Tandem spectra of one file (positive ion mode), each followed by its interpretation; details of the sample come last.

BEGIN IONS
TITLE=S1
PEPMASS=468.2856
99.0914 40 C5H11N2+
100.0756 6 C5H10NO+
112.0870 2
141.1133 6 C6H13N4+
142.0977 11 C6H12N3O+
158.0918 3
185.1288 3
264.1591 31 C15H22NO3+
265.1631 6
292.1553 8 C16H22NO4+
390.2386 18 C21H32N3O4+ loss of CH6N2O2
391.2415 5
432.2603 69 C22H34N5O4+ loss of 2 H2O
433.2628 18
434.2669 2
448.2563 4
449.2596 3
450.2706 100 C22H36N5O5+ loss of H2O
451.2750 24
452.2730 3
466.2764 4
468.2827 8
END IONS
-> Ion formula probably C22H38N5O6+. Confidence 0.66. Retention 7.8 min.

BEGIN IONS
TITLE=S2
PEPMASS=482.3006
99.0913 32 C5H11N2+
100.0757 7 C5H10NO+
100.0934 2
141.1134 5 C6H13N4+
142.0976 10 C6H12N3O+
264.1594 29 C15H22NO3+
265.1642 4
292.1546 9 C16H22NO4+
390.2383 18 C21H32N3O4+ loss of C2H8N2O2
391.2432 4
432.2610 79 C22H34N5O4+ loss of CH6O2
433.2635 17
450.2711 100 C22H36N5O5+ loss of CH4O
451.2735 22
452.2786 3
482.2955 8 precursor
END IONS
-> Ion formula probably C23H40N5O6+. Confidence 0.61. Retention 7.9 min.

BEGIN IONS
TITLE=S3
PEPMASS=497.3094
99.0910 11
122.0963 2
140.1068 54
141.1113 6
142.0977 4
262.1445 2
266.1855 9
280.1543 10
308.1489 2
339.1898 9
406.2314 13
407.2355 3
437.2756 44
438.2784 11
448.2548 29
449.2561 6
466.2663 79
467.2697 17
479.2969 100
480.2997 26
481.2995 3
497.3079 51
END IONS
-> Mass differences fit H2O to 479.2969. Low-mass fragments fit 99.0910 C5H11N2+. Retention 7.7 min.

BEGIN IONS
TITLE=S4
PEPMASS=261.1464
84.0447 14 C4H6NO+
86.0601 3
86.0961 24 C5H12N+
102.0550 5 C4H8NO2+
105.0700 3
114.0559 5 C5H8NO2+
116.0704 4 C5H10NO2+
120.0806 6 C8H10N+
130.0496 49 C5H8NO3+
131.0531 4
132.1018 100 C6H14NO2+
133.1052 7
142.0493 18 C6H8NO3+
152.1068 8 C9H14NO+
169.0862 8 C9H13O3+ loss of C2H8N2O2
170.1179 7 C9H16NO2+ loss of C2H5NO3
198.1121 60 C10H16NO3+ loss of CH5NO2
199.1164 8
243.1354 2
244.1183 28 C11H18NO5+ loss of NH3
245.1220 5
261.1462 4 precursor
END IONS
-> [M+H]+ of C11H20N2O5; a weak lead is gamma-Glutamylleucine, CC(C)CC(NC(=O)CCC(N)C(=O)O)C(=O)O or something close to it. Likely class: Carboxylic acids and derivatives. Confidence 0.53. Retention 6.7 min.
Possible structures for C11H20N2O5 [M+H]+ (probability): gamma-Glutamylleucine, CC(C)CC(NC(=O)CCC(N)C(=O)O)C(=O)O (53%); gamma-Glu-Ile, CCC(C)C(NC(=O)CCC(N)C(=O)O)C(=O)O (15%); 2-[[(4S)-4-amino-4-carboxybutanoyl]amino]hexanoic acid, CCCCC(NC(=O)CCC(N)C(=O)O)C(=O)O (8%); something else (24%)

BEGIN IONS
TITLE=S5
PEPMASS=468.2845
99.0914 33 C5H11N2+
100.0755 6 C5H10NO+
141.1132 6 C6H13N4+
142.0975 10 C6H12N3O+
158.0928 4
264.1590 29 C15H22NO3+
265.1628 5
292.1543 6 C16H22NO4+
390.2394 16 C21H32N3O4+ loss of CH6N2O2
391.2411 4
432.2605 72 C22H34N5O4+ loss of 2 H2O
433.2633 15
434.2673 2
450.2710 100 C22H36N5O5+ loss of H2O
451.2742 24
452.2759 3
468.2816 6 precursor
END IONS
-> Ion formula probably C22H38N5O6+. Confidence 0.66. Retention 8.0 min.

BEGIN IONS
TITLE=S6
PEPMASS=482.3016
99.0911 40 C5H11N2+
100.0747 6 C5H10NO+
141.1125 7 C6H13N4+
142.0971 10 C6H12N3O+
201.1230 9 C9H17N2O3+
264.1590 38 C15H22NO3+
265.1619 6
292.1532 10 C16H22NO4+
390.2372 17 C21H32N3O4+ loss of C2H8N2O2
391.2359 4
432.2600 80 C22H34N5O4+ loss of CH6O2
433.2618 19
450.2703 100 C22H36N5O5+ loss of CH4O
451.2730 25
466.2636 7 C22H36N5O6+ loss of CH4
482.2967 10 precursor
END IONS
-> Ion formula probably C23H40N5O6+. Confidence 0.61. Retention 7.8 min.

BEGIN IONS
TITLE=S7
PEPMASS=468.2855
99.0914 39 C5H11N2+
100.0756 7 C5H10NO+
112.0864 5 C5H10N3+
140.1065 4
141.1139 6 C6H13N4+
142.0971 14 C6H12N3O+
185.1289 6 C9H17N2O2+
229.1544 5 C11H21N2O3+
264.1596 30 C15H22NO3+
265.1618 4
292.1527 8
390.2387 17 C21H32N3O4+ loss of CH6N2O2
391.2413 6
432.2611 71 C22H34N5O4+ loss of 2 H2O
433.2615 17
448.2503 6
449.2598 4
450.2705 100 C22H36N5O5+ loss of H2O
451.2745 25
452.2752 3
466.2648 4
468.2805 9 precursor
END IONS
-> Ion formula probably C22H38N5O6+. Confidence 0.66. Retention 7.7 min.

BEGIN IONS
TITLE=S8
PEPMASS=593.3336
140.1071 10 C8H14NO+
221.1651 2
266.1866 19 C14H24N3O2+
267.1895 2
291.1817 6
309.1923 5
501.2710 21 C26H37N4O6+ loss of C2H8N2O2
502.2740 5
543.2933 50 C27H39N6O6+ loss of CH6O2
544.2961 13
561.3038 100 C27H41N6O7+ loss of CH4O
562.3068 29
563.3094 4
593.3302 23 precursor
END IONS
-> Ion formula probably C28H45N6O8+. Likely class: Carboxylic acids and derivatives. Confidence 0.72. Retention 6.4 min.

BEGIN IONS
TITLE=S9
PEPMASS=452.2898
86.0961 1 C5H12N+
99.0915 3 C5H11N2+
102.0911 6 C5H12NO+
119.1176 1 C5H15N2O+
126.1025 2 C6H12N3+
127.0867 1 C6H11N2O+
144.1131 23 C6H14N3O+
145.1158 1
161.1398 2 C6H17N4O+
257.1971 2 C12H25N4O2+
264.1591 16 C15H22NO3+
265.1627 3
292.1535 2 C16H22NO4+
390.2387 1 C21H32N3O4+ loss of CH6N2O
393.2401 1 C21H33N2O5+ loss of CH5N3
410.2653 1 C21H36N3O5+ loss of CH2N2
418.2334 2
432.2603 5
433.2630 2
435.2591 2 C22H35N4O5+ loss of NH3
450.2703 2
452.2867 100 precursor
END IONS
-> [M+H]+ of C22H37N5O5; a weak lead is Nostosin B, CCC(C)C(NC(=O)C(O)CCc1ccc(O)cc1)C(=O)NC(CO)CCCN=C(N)N or something close to it. Likely class: Phenols. Confidence 0.51. Retention 8.1 min.
Possible structures for C22H37N5O5 [M+H]+ (probability): Nostosin B, CCC(C)C(NC(=O)C(O)CCc1ccc(O)cc1)C(=O)NC(CO)CCCN=C(N)N (38%); something else (62%)

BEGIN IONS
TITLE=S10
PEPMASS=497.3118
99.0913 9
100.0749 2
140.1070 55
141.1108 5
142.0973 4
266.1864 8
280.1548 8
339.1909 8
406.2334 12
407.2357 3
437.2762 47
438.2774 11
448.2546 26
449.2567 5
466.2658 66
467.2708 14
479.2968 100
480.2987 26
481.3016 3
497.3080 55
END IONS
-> Mass differences fit H2O to 479.2968, CH5N to 466.2658. Low-mass fragments fit 99.0913 C5H11N2+. Retention 7.5 min.

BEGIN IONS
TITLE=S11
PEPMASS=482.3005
99.0914 38 C5H11N2+
100.0753 6 C5H10NO+
100.0950 2
141.1143 7 C6H13N4+
142.0977 11 C6H12N3O+
264.1594 31 C15H22NO3+
265.1624 5
292.1541 6 C16H22NO4+
390.2387 19 C21H32N3O4+ loss of C2H8N2O2
391.2413 4
432.2602 81 C22H34N5O4+ loss of CH6O2
433.2630 18
434.2671 2
450.2705 100 C22H36N5O5+ loss of CH4O
451.2742 24
452.2765 3
482.2977 8 precursor
END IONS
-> Ion formula probably C23H40N5O6+. Confidence 0.61. Retention 8.0 min.

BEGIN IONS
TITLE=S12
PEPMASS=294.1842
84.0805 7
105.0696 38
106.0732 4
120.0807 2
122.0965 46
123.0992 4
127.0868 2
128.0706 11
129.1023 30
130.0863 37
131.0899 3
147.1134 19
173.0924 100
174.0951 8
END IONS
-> Low-mass fragments fit 122.0965 C8H12N+, 105.0696 C8H9+, 84.0805 C5H10N+. Candidate ion formulas, none certain: C15H24N3O3+, score 0.11. Retention 6.3 min.

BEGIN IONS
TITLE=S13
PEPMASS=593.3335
140.1072 10 C8H14NO+
221.1656 2
266.1867 19 C14H24N3O2+
267.1896 3
291.1818 6
309.1922 5
501.2714 20 C26H37N4O6+ loss of C2H8N2O2
502.2737 5
543.2935 50 C27H39N6O6+ loss of CH6O2
544.2962 13
561.3041 100 C27H41N6O7+ loss of CH4O
562.3068 28
563.3097 4
593.3304 21 precursor
END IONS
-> Ion formula probably C28H45N6O8+. Likely class: Carboxylic acids and derivatives. Confidence 0.72. Retention 6.3 min.

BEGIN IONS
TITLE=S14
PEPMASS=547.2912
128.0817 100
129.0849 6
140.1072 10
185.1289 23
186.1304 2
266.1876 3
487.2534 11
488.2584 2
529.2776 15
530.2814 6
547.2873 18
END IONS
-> Mass differences fit H2O to 529.2776. Low-mass fragments fit 140.1072 C8H14NO+. Retention 6.8 min.

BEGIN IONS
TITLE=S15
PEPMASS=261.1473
84.0442 14 C4H6NO+
86.0598 3
86.0964 28 C5H12N+
102.0546 7 C4H8NO2+
105.0703 2
114.0554 4
116.0706 2
120.0807 4
130.0501 48 C5H8NO3+
131.0531 3
132.1021 100 C6H14NO2+
133.1047 8
142.0500 16 C6H8NO3+
152.1072 7 C9H14NO+
169.0862 7 C9H13O3+ loss of C2H8N2O2
170.1173 9 C9H16NO2+ loss of C2H5NO3
197.1291 3
198.1128 60 C10H16NO3+ loss of CH5NO2
199.1155 8
244.1186 29 C11H18NO5+ loss of NH3
245.1234 5
261.1443 4 precursor
END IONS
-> [M+H]+ of C11H20N2O5; a weak lead is gamma-Glutamylleucine, CC(C)CC(NC(=O)CCC(N)C(=O)O)C(=O)O or something close to it. Likely class: Carboxylic acids and derivatives. Confidence 0.53. Retention 6.4 min.
Possible structures for C11H20N2O5 [M+H]+ (probability): gamma-Glutamylleucine, CC(C)CC(NC(=O)CCC(N)C(=O)O)C(=O)O (53%); gamma-Glu-Ile, CCC(C)C(NC(=O)CCC(N)C(=O)O)C(=O)O (15%); 2-[[(4S)-4-amino-4-carboxybutanoyl]amino]hexanoic acid, CCCCC(NC(=O)CCC(N)C(=O)O)C(=O)O (8%); something else (24%)

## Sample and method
Source given for the study: freshwater phytoplankton environmental sample
Acquired on: impact
Method: C18 reversed-phase, ESI positive, Bruker Impact HD QTOF
Setting: eutrophic fishpond
Extract: 75% methanol in water
Material: plankton net biomass from pond surface water
Study: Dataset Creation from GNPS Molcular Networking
